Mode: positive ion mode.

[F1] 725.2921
126.0925 : 2
303.0889 : 3
316.1185 : 81 C17H18NO5+
317.1228 : 16
328.1183 : 8 C18H18NO5+
365.1928 : 4
367.1707 : 3
367.2094 : 5 C15H31N2O8+
383.2077 : 3
383.2397 : 3
391.2094 : 3
412.1405 : 3
430.1433 : 3
441.2020 : 36 C24H29N2O6+
442.2079 : 8
450.1573 : 6 C25H24NO7+
451.1589 : 2
468.1664 : 75 C25H26NO8+
469.1672 : 20
470.1696 : 5
582.1969 : 3
591.2366 : 4 C32H35N2O9+ (C5H10O4 lost)
593.2496 : 100 C32H37N2O9+ (C5H8O4 lost)
594.2534 : 37
595.2574 : 7
635.2617 : 3
707.2784 : 3
723.2234 : 3
Which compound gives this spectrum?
Tentative composition C37H45N2O13+. Confidence 0.65. Elutes at 4.7 min.

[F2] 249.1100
67.0537 : 10 C5H7+ (C7H11NaO4 lost)
81.0706 : 16 C6H9+ (C6H9NaO4 lost)
91.0552 : 16 C7H7+ (C5H11NaO4 lost)
95.0865 : 13 C7H11+ (C5H7NaO4 lost)
98.9757 : 55
105.0710 : 23 C8H9+ (C4H9NaO4 lost)
107.0488 : 77 C7H7O+ (C5H11NaO3 lost)
107.0854 : 10 C8H11+ (C4H7NaO4 lost)
109.0658 : 9 C7H9O+ (C5H9NaO3 lost)
109.1018 : 6 C8H13+ (C4H5NaO4 lost)
116.9860 : 9
123.0814 : 100 C8H11O+ (C4H7NaO3 lost)
124.0867 : 9
124.9906 : 10
133.0644 : 19 C9H9O+ (C3H9NaO3 lost)
137.0956 : 10 C9H13O+ (C3H5NaO3 lost)
145.0663 : 14
145.1001 : 7
147.0806 : 17 C10H11O+ (C2H7NaO3 lost)
151.0752 : 42 C9H11O2+ (C3H7NaO2 lost)
152.0689 : 6
164.0702 : 8
179.0351 : 6
193.1119 : 16
206.1917 : 7
215.0731 : 6
241.0735 : 6
249.1105 : 23 C12H18NaO4+ precursor
What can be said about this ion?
Tentative composition C12H18NaO4+. Confidence 0.51. Elutes at 4.8 min.

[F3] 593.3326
166.0857 : 2
180.1029 : 1
271.1443 : 1
285.1603 : 1
299.1413 : 1
343.1660 : 100 C19H23N2O4+
344.1725 : 76 C19H24N2O4+•
345.1790 : 31 C14H25N4O6+
346.1832 : 6
465.2210 : 1
466.2335 : 11 C26H32N3O5+ (C7H13NO lost)
467.2400 : 7
468.2490 : 15 C26H34N3O5+ (C7H11NO lost)
469.2556 : 12
470.2651 : 29 C26H36N3O5+ (C7H9NO lost)
471.2677 : 7
591.3166 : 20
593.3322 : 32 C33H45N4O6+ precursor
Identity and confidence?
Likely formula C33H44N4O6 ([M+H]+, ion C33H45N4O6+). Class: Tetrapyrroles and derivatives. Confidence 0.88. Elutes at 4.8 min.
Chance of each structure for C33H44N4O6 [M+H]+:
  CCC1=C(C)C(=O)NC1CC1=NC(=Cc2[nH]c(CC3NC(=O)C(CC)C3C)c(C)c2CCC(=O)O)C(CCC(=O)O)=C1C (in silico) (12%)
  CCC=C(C)C(Cc1[nH]c(C=C2N=C(CC3NC(=O)C(C)=C3CC)C(C)=C2CCC(=O)O)c(CCC(=O)O)c1C)NC=O (4%)
  something else (84%)

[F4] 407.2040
95.0854 : 3 C7H11+
99.0435 : 3 C5H7O2+
107.0500 : 3 C7H7O+
125.0977 : 3
131.0853 : 2 C10H11+
133.1001 : 3
135.0811 : 3 C9H11O+
137.0966 : 3 C9H13O+
139.0787 : 3
145.1033 : 3
151.0741 : 3 C7H12NaO2+
163.1114 : 2 C11H15O+
180.0993 : 2
191.1077 : 3 C12H15O2+
233.1141 : 5
249.1477 : 2 C13H22NaO3+ (C7H10O4 lost)
251.1257 : 47 C12H20NaO4+ (C8H12O3 lost)
252.1286 : 6
253.1370 : 2
265.1419 : 5 C13H22NaO4+ (C7H10O3 lost)
293.1378 : 12
375.0782 : 3
389.1952 : 16 C20H30NaO6+ (H2O lost)
390.1977 : 3
391.2102 : 4
405.1880 : 26
405.2220 : 19
407.2039 : 100 C20H32NaO7+ precursor
What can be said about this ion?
Tentative composition C20H32NaO7+. Confidence 0.69. Elutes at 4.8 min.

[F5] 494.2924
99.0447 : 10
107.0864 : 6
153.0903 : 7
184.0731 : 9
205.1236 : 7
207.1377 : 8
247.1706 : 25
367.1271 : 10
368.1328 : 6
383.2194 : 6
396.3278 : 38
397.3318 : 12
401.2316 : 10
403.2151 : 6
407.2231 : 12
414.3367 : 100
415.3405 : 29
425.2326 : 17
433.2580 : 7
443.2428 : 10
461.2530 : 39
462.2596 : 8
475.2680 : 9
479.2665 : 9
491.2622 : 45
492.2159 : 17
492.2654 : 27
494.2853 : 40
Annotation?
Tentative composition C27H44NO5S+. A better scan would help confirm this. Elutes at 4.8 min.

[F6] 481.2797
99.0443 : 100 C5H7O2+
133.1015 : 36 C10H13+
139.0756 : 35 C8H11O2+
157.1013 : 40 C12H13+
159.1161 : 37
171.1173 : 34 C13H15+
173.0972 : 35 C12H13O+
173.1325 : 33 C13H17+
185.1331 : 30 C14H17+
225.1273 : 33 C16H17O+
269.1535 : 36
325.1803 : 33
339.2321 : 31 C23H31O2+ (C3H10O6 lost)
349.2166 : 32 C24H29O2+ (C2H12O6 lost)
367.1913 : 33 C23H27O4+ (C3H14O4 lost)
367.2261 : 52 C24H31O3+ (C2H10O5 lost)
381.2409 : 33
385.2378 : 40 C24H33O4+ (C2H8O4 lost)
399.2514 : 30
403.2482 : 44 C24H35O5+ (C2H6O3 lost)
409.2390 : 53 C26H33O4+ (H8O4 lost)
421.2593 : 44 C24H37O6+ (C2H4O2 lost)
427.2480 : 66 C26H35O5+ (3 H2O lost)
435.2750 : 43 C25H39O6+ (CH2O2 lost)
463.2697 : 96 C26H39O7+ (H2O lost)
464.2708 : 32
479.2611 : 72
481.2785 : 63 C26H41O8+ precursor
Annotation?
Likely formula C26H40O8 ([M+H]+, ion C26H41O8+). Confidence 0.84. Elutes at 4.9 min.

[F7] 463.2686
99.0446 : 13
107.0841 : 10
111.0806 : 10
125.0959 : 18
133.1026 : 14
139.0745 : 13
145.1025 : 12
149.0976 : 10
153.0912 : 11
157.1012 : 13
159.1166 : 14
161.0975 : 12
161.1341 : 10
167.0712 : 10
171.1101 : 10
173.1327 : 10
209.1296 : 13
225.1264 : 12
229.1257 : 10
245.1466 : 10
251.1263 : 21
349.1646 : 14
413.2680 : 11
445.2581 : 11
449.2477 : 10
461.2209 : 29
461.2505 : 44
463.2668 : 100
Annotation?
Losses from the precursor: H2O to 445.2581. By mass alone: 173.1327 C13H17+, 167.0712 C9H11O3+, 159.1166 C12H15+, 157.1012 C12H13+, 111.0806 C7H11O+, 99.0446 C5H7O2+. Elutes at 4.9 min.

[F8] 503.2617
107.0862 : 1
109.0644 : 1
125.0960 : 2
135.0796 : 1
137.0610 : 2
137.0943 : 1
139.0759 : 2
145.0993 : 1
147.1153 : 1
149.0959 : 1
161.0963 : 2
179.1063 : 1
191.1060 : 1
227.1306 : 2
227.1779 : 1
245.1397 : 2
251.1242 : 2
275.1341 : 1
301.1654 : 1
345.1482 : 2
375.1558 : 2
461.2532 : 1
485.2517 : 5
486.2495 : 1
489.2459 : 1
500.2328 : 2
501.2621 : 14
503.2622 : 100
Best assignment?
Tentative composition C26H40NaO8+. A better scan would help confirm this. Elutes at 4.9 min.

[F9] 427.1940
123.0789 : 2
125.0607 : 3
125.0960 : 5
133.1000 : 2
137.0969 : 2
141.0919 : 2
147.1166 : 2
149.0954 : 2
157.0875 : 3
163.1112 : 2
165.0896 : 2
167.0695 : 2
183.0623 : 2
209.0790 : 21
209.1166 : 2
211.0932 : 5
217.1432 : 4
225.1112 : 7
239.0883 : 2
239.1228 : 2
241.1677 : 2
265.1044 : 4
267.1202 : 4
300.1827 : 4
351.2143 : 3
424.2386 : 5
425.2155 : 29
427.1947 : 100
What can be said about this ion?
By mass alone: 147.1166 C11H15+, 141.0919 C8H13O2+, 137.0969 C9H13O+. Elutes at 4.9 min.

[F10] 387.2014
83.0861 : 37 C6H11+
95.0864 : 24 C7H11+
97.0650 : 23 C6H9O+
97.1015 : 36 C7H13+
105.0708 : 25 C8H9+
107.0847 : 30
111.0818 : 32
119.0872 : 19
121.1011 : 22 C9H13+
125.0591 : 72 C7H9O2+
125.0960 : 100 C8H13O+
135.0805 : 22 C9H11O+
137.0980 : 19
143.0703 : 29 C7H11O3+
145.1018 : 25 C11H13+
153.0915 : 31 C9H13O2+
157.0867 : 34 C8H13O3+
165.0882 : 22
171.1003 : 27
189.1145 : 23
197.1317 : 21
213.1098 : 36
217.1435 : 25 C11H21O4+ (C8H10O4 lost)
227.1265 : 51
231.1233 : 24 C11H19O5+ (C8H12O3 lost)
245.1395 : 25 C12H21O5+ (C7H10O3 lost)
353.2471 : 20
385.2169 : 24
What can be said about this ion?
Likely formula C19H30O8 ([M+H]+, ion C19H31O8+). Confidence 0.80. Elutes at 5.0 min.

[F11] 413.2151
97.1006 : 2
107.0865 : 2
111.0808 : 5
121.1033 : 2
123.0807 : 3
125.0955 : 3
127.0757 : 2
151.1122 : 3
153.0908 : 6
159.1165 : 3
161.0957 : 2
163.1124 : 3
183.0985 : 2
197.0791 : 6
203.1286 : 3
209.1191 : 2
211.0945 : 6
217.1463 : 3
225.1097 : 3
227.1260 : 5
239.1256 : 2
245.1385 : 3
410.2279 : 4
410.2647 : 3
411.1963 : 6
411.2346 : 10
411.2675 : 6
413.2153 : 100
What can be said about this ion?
By mass alone: 163.1124 C11H15O+, 159.1165 C12H15+, 151.1122 C10H15O+, 127.0757 C7H11O2+, 123.0807 C8H11O+, 111.0808 C7H11O+, 107.0865 C8H11+. Elutes at 5.0 min.

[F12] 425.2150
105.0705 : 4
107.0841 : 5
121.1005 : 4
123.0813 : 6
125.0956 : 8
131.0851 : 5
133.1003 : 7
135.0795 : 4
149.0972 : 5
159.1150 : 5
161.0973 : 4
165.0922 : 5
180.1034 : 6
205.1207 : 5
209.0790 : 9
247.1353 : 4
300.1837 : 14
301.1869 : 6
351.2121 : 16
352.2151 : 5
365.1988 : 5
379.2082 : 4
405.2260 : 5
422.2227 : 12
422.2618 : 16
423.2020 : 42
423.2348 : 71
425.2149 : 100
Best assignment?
By mass alone: 131.0851 C10H11+, 123.0813 C8H11O+, 105.0705 C8H9+. Elutes at 5.0 min.

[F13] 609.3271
124.0763 : 6 C7H10NO+
164.0705 : 3
180.1020 : 100 C10H14NO2+
181.1052 : 12
182.0834 : 4
287.1385 : 5 C16H19N2O3+
301.1547 : 14 C17H21N2O3+
302.1603 : 3
303.1703 : 47 C17H23N2O3+
304.1738 : 10
315.1329 : 2
317.1505 : 9 C17H21N2O4+
319.1666 : 3
351.1751 : 3
357.1802 : 5 C20H25N2O4+
358.1874 : 10 C17H28NO7+
359.1614 : 4
359.1948 : 5
361.1780 : 2
466.2313 : 3
482.2301 : 3
484.2471 : 10
485.2527 : 2
485.2797 : 2
589.3007 : 3
606.3294 : 3
607.3163 : 16
609.3278 : 22 C33H45N4O7+ precursor
Annotation?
Likely formula C33H44N4O7 ([M+H]+, ion C33H45N4O7+). Class: Tetrapyrroles and derivatives. Confidence 0.83. Elutes at 5.0 min.
Chance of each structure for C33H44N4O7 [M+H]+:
  CCC1=C(C)C(Cc2[nH]c(Cc3[nH]c(CC4NC(=O)C(C)=C4CCO)c(C)c3CCC(=O)O)c(CCC(=O)O)c2C)NC1=O (30%)
  CC=C1C(=O)NC(Cc2[nH]c(Cc3[nH]c(=CC4NC(=O)C(C)C4CC)c(=CO)c3CCC(=O)O)c(CCC(=O)O)c2C)C1C (4%)
  CCC1C(=O)NC(Cc2[nH]c(Cc3[nH]c(C=C4NC(=O)C(C)C4CC)c(C)c3CCC(=O)O)c(CCC(=O)O)c2C)C1=CO (4%)
  something else (62%)

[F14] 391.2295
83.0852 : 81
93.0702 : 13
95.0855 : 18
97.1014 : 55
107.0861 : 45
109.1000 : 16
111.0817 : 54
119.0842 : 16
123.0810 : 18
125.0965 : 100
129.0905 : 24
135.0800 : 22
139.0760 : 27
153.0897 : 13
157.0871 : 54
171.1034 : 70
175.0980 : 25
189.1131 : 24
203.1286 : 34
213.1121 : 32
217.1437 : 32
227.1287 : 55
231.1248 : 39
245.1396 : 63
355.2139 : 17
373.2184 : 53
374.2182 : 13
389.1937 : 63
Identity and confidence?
Losses from the precursor: H2O to 373.2184. By mass alone: 139.0760 C8H11O2+, 125.0965 C8H13O+, 123.0810 C8H11O+, 107.0861 C8H11+, 97.1014 C7H13+, 95.0855 C7H11+, 93.0702 C7H9+, 83.0852 C6H11+. Elutes at 5.0 min.

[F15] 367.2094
91.0530 : 3
93.0708 : 3 C7H9+
95.0861 : 3 C7H11+
105.0715 : 2
109.1007 : 6 C8H13+
111.0809 : 2 C7H11O+
119.0862 : 4 C9H11+
121.1005 : 2 C9H13+
123.0807 : 4 C8H11O+
125.0970 : 2 C8H13O+
133.1001 : 3
135.1167 : 3 C10H15+
137.0971 : 3 C9H13O+
145.0988 : 2
147.1164 : 2 C11H15+
149.0970 : 2 C10H13O+
151.1113 : 6 C10H15O+
159.1171 : 3 C12H15+
163.1119 : 3 C11H15O+
173.1325 : 2 C13H17+ (C5H15NaO6 lost)
175.1118 : 3 C12H15O+ (C6H17NaO5 lost)
211.0962 : 2 C11H15O4+ (C7H17NaO2 lost)
277.2191 : 5
307.1884 : 4 C16H28NaO4+ (C2H4O2 lost)
349.1959 : 2
365.1924 : 14
365.2281 : 13
367.2096 : 100 C18H32NaO6+ precursor
Which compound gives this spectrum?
Likely formula C18H32O6 ([M+Na]+, ion C18H32NaO6+). Confidence 0.91. Elutes at 5.0 min.

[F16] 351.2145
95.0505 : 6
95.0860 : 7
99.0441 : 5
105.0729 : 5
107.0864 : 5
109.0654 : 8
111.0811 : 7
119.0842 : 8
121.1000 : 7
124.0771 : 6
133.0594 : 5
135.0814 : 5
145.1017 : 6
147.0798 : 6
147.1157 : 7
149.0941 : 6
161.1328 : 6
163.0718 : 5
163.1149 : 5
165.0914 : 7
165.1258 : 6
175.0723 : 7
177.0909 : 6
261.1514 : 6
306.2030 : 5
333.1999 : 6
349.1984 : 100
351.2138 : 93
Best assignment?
Tentative composition C18H32NaO5+. Elutes at 5.1 min.

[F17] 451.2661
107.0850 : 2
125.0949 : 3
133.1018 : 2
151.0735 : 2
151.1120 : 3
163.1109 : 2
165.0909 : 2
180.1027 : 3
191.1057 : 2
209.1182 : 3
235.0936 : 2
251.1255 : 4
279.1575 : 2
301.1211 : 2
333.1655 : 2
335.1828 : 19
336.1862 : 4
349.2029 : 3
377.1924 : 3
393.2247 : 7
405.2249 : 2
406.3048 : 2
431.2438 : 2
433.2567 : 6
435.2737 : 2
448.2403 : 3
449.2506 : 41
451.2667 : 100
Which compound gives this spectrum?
Tentative composition C23H40NaO7+. Elutes at 5.1 min.

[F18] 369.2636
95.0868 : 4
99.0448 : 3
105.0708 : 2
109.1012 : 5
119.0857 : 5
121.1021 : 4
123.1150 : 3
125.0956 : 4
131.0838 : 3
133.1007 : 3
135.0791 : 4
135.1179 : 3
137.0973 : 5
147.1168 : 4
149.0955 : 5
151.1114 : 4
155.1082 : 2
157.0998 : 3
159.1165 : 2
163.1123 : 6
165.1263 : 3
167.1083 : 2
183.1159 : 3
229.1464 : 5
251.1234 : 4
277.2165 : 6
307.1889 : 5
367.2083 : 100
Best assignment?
Tentative composition C21H37O5+. A better scan would help confirm this. Some main peaks are unassigned, so the spectrum may be mixed. Elutes at 5.1 min.

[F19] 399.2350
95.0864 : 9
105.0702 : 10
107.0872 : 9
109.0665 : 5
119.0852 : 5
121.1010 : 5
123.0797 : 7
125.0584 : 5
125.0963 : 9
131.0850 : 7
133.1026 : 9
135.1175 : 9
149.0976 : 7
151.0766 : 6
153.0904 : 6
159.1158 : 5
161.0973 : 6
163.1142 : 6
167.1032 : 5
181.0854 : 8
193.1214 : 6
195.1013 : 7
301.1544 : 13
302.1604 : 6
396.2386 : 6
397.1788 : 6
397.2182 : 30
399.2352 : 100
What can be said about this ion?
By mass alone: 135.1175 C10H15+, 131.0850 C10H11+, 125.0963 C8H13O+, 121.1010 C9H13+, 119.0852 C9H11+, 105.0702 C8H9+, 95.0864 C7H11+. Elutes at 5.1 min.

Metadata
Organism or sample type: Homo sapiens
Mass spectrometer: maXis
Preparation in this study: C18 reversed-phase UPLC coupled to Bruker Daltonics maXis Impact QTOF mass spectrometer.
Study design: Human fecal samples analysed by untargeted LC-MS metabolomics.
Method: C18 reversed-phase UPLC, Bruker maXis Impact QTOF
Material: feces
Project: ONR - Human- QTOF
